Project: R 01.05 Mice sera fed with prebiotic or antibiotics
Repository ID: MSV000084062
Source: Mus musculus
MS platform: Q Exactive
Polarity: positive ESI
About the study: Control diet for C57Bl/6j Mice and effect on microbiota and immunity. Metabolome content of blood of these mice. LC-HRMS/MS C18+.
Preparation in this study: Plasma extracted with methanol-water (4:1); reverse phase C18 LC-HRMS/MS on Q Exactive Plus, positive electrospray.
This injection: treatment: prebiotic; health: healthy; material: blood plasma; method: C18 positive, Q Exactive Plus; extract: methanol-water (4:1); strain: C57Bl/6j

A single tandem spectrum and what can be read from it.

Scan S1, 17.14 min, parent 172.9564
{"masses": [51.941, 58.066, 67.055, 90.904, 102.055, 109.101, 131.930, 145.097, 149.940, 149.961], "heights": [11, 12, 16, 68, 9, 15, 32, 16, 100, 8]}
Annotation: Reads as inorganic or metal-containing ion. (p = 0.80)
